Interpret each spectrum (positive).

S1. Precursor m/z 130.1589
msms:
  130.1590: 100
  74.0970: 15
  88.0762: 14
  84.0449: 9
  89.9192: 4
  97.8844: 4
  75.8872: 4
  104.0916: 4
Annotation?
The ion is C8H20N+. Eluted at 61 s. Energy setting: 35.

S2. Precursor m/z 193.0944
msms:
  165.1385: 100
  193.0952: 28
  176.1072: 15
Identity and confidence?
Tentative composition C8H14N2NaO2+. This ion alone may not settle the call. Eluted at 88 s. Energy setting: 35.

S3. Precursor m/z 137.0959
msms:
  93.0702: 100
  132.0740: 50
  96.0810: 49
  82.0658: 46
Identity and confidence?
The ion is C9H13O+. Much of the strong signal is not assigned to this ion. Eluted at 120 s. Energy setting: 35.

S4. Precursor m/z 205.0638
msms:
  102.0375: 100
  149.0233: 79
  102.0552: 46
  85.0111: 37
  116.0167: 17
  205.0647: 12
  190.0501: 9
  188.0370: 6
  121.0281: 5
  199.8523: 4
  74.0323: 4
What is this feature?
Likely formula C7H12N2O3S ([M+H]+, ion C7H13N2O3S+). Likely class: Carboxylic acids and derivatives. (p = 0.81). Eluted at 146 s. Energy setting: 35.
Possible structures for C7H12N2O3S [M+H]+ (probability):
- 2-[(2-methyl-1,3-thiazolidine-4-carbonyl)amino]acetic acid, CC1NC(C(=O)NCC(=O)O)CS1 30%
- something else 70%
Fragment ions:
- m/z 85.0111 C4H5S+
- m/z 102.0375 C4H8NS+
- m/z 102.0552 C4H8NO2+
- m/z 116.0167 C4H6NOS+ (loss of C3H7NO2)
- m/z 121.0281 C7H5O2+ (loss of H8N2OS)
- m/z 188.0370 C7H10NO3S+ (loss of NH3)
- m/z 205.0647 C7H13N2O3S+ precursor

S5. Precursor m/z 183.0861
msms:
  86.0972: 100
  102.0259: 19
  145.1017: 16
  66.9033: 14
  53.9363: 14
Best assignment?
Unknown. Eluted at 395 s. Energy setting: 35.

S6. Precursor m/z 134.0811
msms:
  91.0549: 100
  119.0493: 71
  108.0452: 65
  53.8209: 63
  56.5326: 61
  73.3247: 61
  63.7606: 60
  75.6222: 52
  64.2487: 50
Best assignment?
Tentative composition C5H12NO3+. Much of the strong signal is not assigned to this ion. Eluted at 401 s. Energy setting: 35.

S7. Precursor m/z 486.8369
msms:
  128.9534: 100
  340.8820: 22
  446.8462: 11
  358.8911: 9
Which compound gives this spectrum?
Likely inorganic or metal-containing ion. (p = 0.80). Eluted at 897 s. Energy setting: 35.

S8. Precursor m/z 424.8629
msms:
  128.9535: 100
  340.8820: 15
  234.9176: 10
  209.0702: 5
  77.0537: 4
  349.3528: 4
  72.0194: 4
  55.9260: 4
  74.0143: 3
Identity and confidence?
Likely inorganic or metal-containing ion. (p = 0.80). Eluted at 910 s. Energy setting: 35.

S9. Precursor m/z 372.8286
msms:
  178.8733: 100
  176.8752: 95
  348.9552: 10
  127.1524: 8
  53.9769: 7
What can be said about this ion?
Likely inorganic or metal-containing ion. (p = 0.65) The spectrum may be mixed. Eluted at 951 s. Energy setting: 35.

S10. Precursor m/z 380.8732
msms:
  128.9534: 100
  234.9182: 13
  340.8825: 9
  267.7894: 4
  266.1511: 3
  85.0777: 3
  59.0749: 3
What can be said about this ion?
Likely inorganic or metal-containing ion. (p = 0.80). Eluted at 999 s. Energy setting: 35.

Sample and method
Organism or sample type: Mus musculus
Acquired on: Thermo Q Exactive Orbitrap
Sample metadata: genotype: wild type; method: HILIC, polarity switching, 13C-glucose tracing; material: placenta; chromatography: HILIC; SeQuant ZIC-HILIC (150 x 2.1mm,5um)
Data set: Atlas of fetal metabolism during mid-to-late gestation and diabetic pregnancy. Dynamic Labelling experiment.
